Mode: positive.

{"Id": 1, "PrecursorMz": 360.1784, "PrecursorCharge": "1+", "data": [[225.110,100.0,"C10H18NaO4+"],[360.178,89.6,"C18H27NNaO5+ precursor"],[207.099,11.0,"C10H16NaO3+"],[298.178,9.5,"C17H25NNaO2+ (loss of CH2O3)"],[226.113,5.4],[342.168,4.8,"C18H25NNaO4+ (loss of H2O)"]]}
Call: Tentatively CC(CC(C)C(O)C(C)C(=O)O)C(O)CC(=O)c1ccc(N)cc1 (C18H27NO5, [M+Na]+). Confidence 0.63. It comes off at 3.6 min.
Ranked candidates for C18H27NO5 [M+Na]+: 0.63 CC(CC(C)C(O)C(C)C(=O)O)C(O)CC(=O)c1ccc(N)cc1 | 0.37 something else

{"Id": 2, "PrecursorMz": 364.2120, "PrecursorCharge": "1+", "data": [[120.044,100.0,"C7H6NO+"],[246.149,39.9,"C15H20NO2+"],[136.076,28.4,"C8H10NO+"],[193.122,7.2,"C12H17O2+"],[175.112,6.2,"C12H15O+"],[217.122,5.4,"C14H17O2+"],[147.117,5.0,"C11H15+"],[165.127,4.7,"C11H17O+"],[328.191,4.4,"C20H26NO3+ (loss of 2 H2O)"],[189.127,4.1,"C13H17O+"]]}
Call: Tentatively CC(C=CC(=O)O)C(O)C(C)CC(C)C(O)CC(=O)c1ccc(N)cc1 (C20H29NO5, [M+H]+). Class: Fatty Acyls. Confidence 0.68. It comes off at 4.0 min.
Ranked candidates for C20H29NO5 [M+H]+: 0.68 CC(C=CC(=O)O)C(O)C(C)CC(C)C(O)CC(=O)c1ccc(N)cc1 | 0.32 something else

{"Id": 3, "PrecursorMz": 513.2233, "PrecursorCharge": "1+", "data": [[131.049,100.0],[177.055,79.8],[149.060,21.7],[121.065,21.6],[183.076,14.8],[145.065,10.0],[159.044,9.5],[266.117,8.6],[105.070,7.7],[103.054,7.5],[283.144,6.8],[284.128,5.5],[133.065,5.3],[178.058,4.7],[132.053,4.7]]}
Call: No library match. Ranked ion formulas (unconfirmed): C27H33N2O8+ 0.80. Under C27H33N2O8+: fragment formulas: 284.128 C17H18NO3+, 283.144 C17H19N2O2+, 266.117 C17H16NO2+, 183.076 C8H11N2O3+, 177.055 C10H9O3+, 159.044 C10H7O2+, 149.060 C9H9O2+, 145.065 C10H9O+, 133.065 C9H9O+, 131.049 C9H7O+, 121.065 C8H9O+, 105.070 C8H9+, 103.054 C8H7+. It comes off at 4.2 min.

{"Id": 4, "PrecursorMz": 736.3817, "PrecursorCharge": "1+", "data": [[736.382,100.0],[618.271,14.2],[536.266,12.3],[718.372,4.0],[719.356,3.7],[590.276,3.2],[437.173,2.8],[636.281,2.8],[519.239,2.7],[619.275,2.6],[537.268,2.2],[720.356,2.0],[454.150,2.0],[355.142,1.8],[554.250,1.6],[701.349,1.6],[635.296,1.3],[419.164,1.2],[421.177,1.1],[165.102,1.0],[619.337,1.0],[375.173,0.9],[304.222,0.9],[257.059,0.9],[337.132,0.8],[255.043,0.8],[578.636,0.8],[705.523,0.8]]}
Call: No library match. Formula: undetermined. Precursor loses NH3 to 719.356, H2O to 718.372. By mass alone: 165.102 C9H13N2O+. It comes off at 4.7 min.

{"Id": 5, "PrecursorMz": 1125.5724, "PrecursorCharge": "1+", "data": [[120.044,100.0,"C7H6NO+"],[261.037,11.2],[246.149,10.5,"C15H20NO2+"],[369.264,10.0,"C21H37O5+"],[232.133,8.2,"C14H18NO2+"],[109.028,5.3,"C6H5O2+"],[541.276,4.8],[173.021,4.3]]}
Call: Tentative composition C59H85N2O19+. Confidence 0.69. It comes off at 5.7 min.
Ranked candidates: 0.14 CC1C=CC=CC=CC=CC=CC=CC=CC(OC2OC(C)C(O)C(N)C2O)CC(O)C(C(=O)O)C(O)CC(=O)CC(O)C(O)C(O)CC(O)CC(=O)CCCC(=O)CC(=O)OC1C(C)CC(C)C(O)CC(=O)c1ccc(N)cc1 as [M+H]+ | 0.11 CC1C=CC=CC=CC=CC=CC=CC=CC(OC2OC(C)C(O)C(=O)C2O)CC2OC(O)(CC(O)CC(O)CC(O)CC(=O)CCCC(=O)CC(=O)OC1C(C)CC(C)C(O)CC(=O)c1ccc(N)cc1)CC(O)C2C(=O)O as [M+NH4]+ | 0.06 CC1C=CC=CC=CC=CC=CC=CC=CC(OC2OC(C)C(O)C(O)C2=O)CC2OC(O)(CC(O)CC(O)CC(O)CC(=O)CCCC(=O)CC(=O)OC1C(C)CC(C)C(O)CC(=O)c1ccc(N)cc1)CC(O)C2C(=O)O as [M+NH4]+ | 0.69 something else

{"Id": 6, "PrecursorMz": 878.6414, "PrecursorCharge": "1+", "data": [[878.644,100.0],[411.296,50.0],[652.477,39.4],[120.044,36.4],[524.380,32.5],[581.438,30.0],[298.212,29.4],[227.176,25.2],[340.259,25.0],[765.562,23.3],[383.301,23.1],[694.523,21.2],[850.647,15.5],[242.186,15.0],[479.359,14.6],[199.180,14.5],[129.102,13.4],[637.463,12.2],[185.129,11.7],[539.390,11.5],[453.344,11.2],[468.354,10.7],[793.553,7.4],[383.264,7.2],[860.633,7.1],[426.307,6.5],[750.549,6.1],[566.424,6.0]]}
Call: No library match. Formula: undetermined. Precursor loses H2O to 860.633, CO to 850.647. By mass alone: 129.102 C6H13N2O+. It comes off at 5.9 min.

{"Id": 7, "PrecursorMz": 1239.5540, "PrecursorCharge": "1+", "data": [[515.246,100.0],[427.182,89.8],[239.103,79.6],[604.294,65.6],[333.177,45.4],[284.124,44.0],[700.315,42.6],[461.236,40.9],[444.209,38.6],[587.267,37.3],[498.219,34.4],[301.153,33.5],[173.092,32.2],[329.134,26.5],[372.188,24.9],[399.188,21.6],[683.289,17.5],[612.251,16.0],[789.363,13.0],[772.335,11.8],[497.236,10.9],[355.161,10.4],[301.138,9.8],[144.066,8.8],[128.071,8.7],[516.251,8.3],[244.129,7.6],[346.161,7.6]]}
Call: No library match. Formula: undetermined. By mass alone: 173.092 C7H13N2O3+, 144.066 C6H10NO3+, 128.071 C6H10NO2+. It comes off at 6.1 min.

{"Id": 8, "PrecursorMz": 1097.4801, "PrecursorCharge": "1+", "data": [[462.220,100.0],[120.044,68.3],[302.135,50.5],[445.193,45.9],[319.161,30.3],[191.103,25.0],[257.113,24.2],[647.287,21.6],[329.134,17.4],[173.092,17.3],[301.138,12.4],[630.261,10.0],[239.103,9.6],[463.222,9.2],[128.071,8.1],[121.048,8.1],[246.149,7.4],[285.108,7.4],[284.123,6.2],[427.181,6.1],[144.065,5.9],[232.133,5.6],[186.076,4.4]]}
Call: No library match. Formula: undetermined. By mass alone: 173.092 C7H13N2O3+, 144.065 C6H10NO3+, 128.071 C6H10NO2+. It comes off at 6.1 min.

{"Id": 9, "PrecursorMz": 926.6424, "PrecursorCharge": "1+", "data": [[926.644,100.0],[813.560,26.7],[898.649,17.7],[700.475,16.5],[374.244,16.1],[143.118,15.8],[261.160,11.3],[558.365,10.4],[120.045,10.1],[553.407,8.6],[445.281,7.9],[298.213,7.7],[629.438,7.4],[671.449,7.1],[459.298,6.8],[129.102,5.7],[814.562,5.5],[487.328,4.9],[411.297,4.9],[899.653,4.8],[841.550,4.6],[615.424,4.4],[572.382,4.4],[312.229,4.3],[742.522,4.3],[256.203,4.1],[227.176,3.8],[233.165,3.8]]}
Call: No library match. Formula: undetermined. Precursor loses CO to 898.649. By mass alone: 143.118 C7H15N2O+, 129.102 C6H13N2O+. It comes off at 6.1 min.

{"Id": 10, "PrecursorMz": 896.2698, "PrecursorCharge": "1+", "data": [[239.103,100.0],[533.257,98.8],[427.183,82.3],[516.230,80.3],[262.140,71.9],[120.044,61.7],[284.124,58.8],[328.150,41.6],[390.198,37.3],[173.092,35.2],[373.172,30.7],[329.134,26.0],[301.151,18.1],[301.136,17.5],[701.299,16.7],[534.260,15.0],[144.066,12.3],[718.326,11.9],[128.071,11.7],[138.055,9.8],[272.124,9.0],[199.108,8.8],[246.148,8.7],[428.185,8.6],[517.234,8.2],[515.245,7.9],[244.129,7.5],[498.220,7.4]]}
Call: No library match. Formula: undetermined. By mass alone: 173.092 C7H13N2O3+, 144.066 C6H10NO3+, 138.055 C7H8NO2+, 128.071 C6H10NO2+. It comes off at 6.1 min.

{"Id": 11, "PrecursorMz": 533.2562, "PrecursorCharge": "1+", "data": [[239.103,100.0,"C11H15N2O4+"],[284.124,39.5,"C12H18N3O5+"],[173.092,32.0,"C7H13N2O3+"],[328.150,30.8,"C14H22N3O6+"],[262.140,24.9,"C10H20N3O5+"],[516.230,17.6,"C21H34N5O10+ (loss of NH3)"],[144.066,14.6,"C6H10NO3+"],[128.071,14.4,"C6H10NO2+"],[427.183,14.3,"C18H27N4O8+"],[120.045,11.1,"C7H6NO+"],[373.172,10.6,"C15H25N4O7+"],[244.129,10.6,"C10H18N3O4+"],[301.152,8.2],[199.108,7.6,"C9H15N2O3+"],[240.106,7.3],[116.071,7.2,"C5H10NO2+"],[123.080,6.5,"C8H11O+"],[146.081,4.2,"C6H12NO3+"],[113.060,4.1,"C6H9O2+"],[337.151,4.1,"C15H21N4O5+"]]}
Call: C21H37N6O10+; most likely C21H36N6O10 as [M+H]+. No structure assigned. Confidence 0.71. It comes off at 6.1 min.

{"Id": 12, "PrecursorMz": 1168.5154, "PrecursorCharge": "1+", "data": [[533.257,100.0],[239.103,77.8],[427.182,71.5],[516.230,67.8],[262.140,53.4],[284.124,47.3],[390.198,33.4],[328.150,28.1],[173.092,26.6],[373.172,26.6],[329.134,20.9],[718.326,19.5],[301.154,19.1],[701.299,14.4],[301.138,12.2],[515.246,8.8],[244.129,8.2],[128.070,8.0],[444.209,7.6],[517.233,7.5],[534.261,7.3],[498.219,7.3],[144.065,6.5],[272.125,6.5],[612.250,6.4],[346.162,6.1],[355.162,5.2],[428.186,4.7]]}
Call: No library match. Formula: undetermined. By mass alone: 173.092 C7H13N2O3+, 144.065 C6H10NO3+, 128.070 C6H10NO2+. It comes off at 6.3 min.

{"Id": 13, "PrecursorMz": 1075.5715, "PrecursorCharge": "1+", "data": [[120.044,100.0,"C7H6NO+"],[246.149,21.6,"C15H20NO2+"],[232.133,11.7,"C14H18NO2+"],[219.101,4.3,"C13H15O3+"],[237.112,4.3,"C13H17O4+"]]}
Call: Tentative composition C59H83N2O16+. Confidence 0.70. It comes off at 6.3 min.

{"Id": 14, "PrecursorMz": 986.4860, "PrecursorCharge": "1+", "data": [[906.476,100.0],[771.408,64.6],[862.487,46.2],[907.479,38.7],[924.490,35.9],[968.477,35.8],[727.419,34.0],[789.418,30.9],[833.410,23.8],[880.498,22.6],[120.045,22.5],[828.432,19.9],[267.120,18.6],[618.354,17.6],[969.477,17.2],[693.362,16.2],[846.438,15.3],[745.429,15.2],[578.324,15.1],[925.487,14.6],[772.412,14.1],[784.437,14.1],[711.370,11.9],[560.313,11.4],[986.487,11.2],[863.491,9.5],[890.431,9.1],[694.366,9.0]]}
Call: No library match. Formula: undetermined. Precursor loses H2O to 968.477. It comes off at 6.6 min.

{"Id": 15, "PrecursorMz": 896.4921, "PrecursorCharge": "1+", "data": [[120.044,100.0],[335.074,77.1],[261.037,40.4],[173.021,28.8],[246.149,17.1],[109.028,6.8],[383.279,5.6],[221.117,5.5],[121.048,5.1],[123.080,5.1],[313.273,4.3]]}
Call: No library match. Formula: undetermined. By mass alone: 123.080 C8H11O+, 109.028 C6H5O2+. It comes off at 6.7 min.

{"Id": 16, "PrecursorMz": 930.4996, "PrecursorCharge": "1+", "data": [[120.044,100.0,"C7H6NO+"],[246.149,15.9,"C15H20NO2+"],[335.074,11.9],[121.048,6.8],[232.133,6.0,"C14H18NO2+"],[261.037,5.5]]}
Call: Tentative composition C53H72NO13+. Confidence 0.55. It comes off at 6.8 min.
Ranked candidates for C53H71NO13 [M+H]+: 0.14 CC1C=CC=CC=CC=CC=CC=CC=CC=CC(O)C(C(=O)O)C(O)CC(=O)CC(O)CCCC(O)CC(=O)CCCC(=O)CC(=O)OC1C(C)CC(C)C(O)CC(=O)c1ccc(N)cc1 | 0.86 something else

{"Id": 17, "PrecursorMz": 495.2858, "PrecursorCharge": "1+", "data": [[477.275,100.0,"C29H37N2O4+ (loss of H2O)"],[183.076,96.3,"C8H11N2O3+"],[139.087,67.2,"C7H11N2O+"],[459.264,62.2,"C29H35N2O3+ (loss of 2 H2O)"],[495.286,48.1,"C29H39N2O5+ precursor"],[279.175,47.7,"C20H23O+"],[229.159,42.4,"C16H21O+"],[230.081,33.6,"C13H12NO3+"],[123.080,28.5,"C8H11O+"],[293.190,26.6,"C21H25O+"],[355.285,26.5],[247.108,26.0,"C13H15N2O3+"],[109.101,25.9,"C8H13+"],[213.164,25.9,"C16H21+"],[231.174,25.0,"C16H23O+"],[113.060,24.3,"C6H9O2+"],[140.071,23.6,"C7H10NO2+"],[115.075,23.2,"C6H11O2+"],[201.087,23.1,"C8H13N2O4+"],[122.060,22.6,"C7H8NO+"],[478.278,20.3],[121.101,20.1,"C9H13+"],[331.129,19.8,"C17H19N2O5+"],[184.061,19.4,"C8H10NO4+"],[251.179,18.8,"C19H23+"],[265.118,18.7,"C13H17N2O4+"],[442.238,18.5,"C29H32NO3+ (loss of 2 H2O + NH3)"],[321.185,18.2,"C22H25O2+"]]}
Call: C29H39N2O5+; most likely C29H38N2O5 as [M+H]+. No structure assigned. Confidence 0.85. It comes off at 6.9 min.

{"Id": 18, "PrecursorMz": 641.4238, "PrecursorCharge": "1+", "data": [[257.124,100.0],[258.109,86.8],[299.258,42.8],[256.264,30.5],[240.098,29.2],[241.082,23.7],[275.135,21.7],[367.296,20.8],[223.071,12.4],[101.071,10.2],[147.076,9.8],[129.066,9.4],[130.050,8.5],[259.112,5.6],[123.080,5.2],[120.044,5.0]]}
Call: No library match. Ranked ion formulas (unconfirmed): C31H57N6O8+ 0.34. By mass alone: 147.076 C5H11N2O3+, 130.050 C5H8NO3+, 129.066 C5H9N2O2+, 123.080 C8H11O+, 101.071 C4H9N2O+. It comes off at 6.9 min.

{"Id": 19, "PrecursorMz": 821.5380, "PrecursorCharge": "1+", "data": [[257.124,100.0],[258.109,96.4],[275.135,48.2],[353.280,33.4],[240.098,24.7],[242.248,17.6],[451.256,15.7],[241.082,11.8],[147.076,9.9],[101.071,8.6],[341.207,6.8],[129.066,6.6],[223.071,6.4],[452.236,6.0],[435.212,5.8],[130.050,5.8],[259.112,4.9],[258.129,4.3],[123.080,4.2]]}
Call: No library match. Formula: undetermined. By mass alone: 147.076 C5H11N2O3+, 130.050 C5H8NO3+, 129.066 C5H9N2O2+, 101.071 C4H9N2O+. It comes off at 7.3 min.

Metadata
Organism: Streptomyces sp.
Mass spectrometer: Q Exactive
Medium: ISP-2 agar
Method: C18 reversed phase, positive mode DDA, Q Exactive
Extract: methanol
Material: culture extract
Time: 14 days
Dataset: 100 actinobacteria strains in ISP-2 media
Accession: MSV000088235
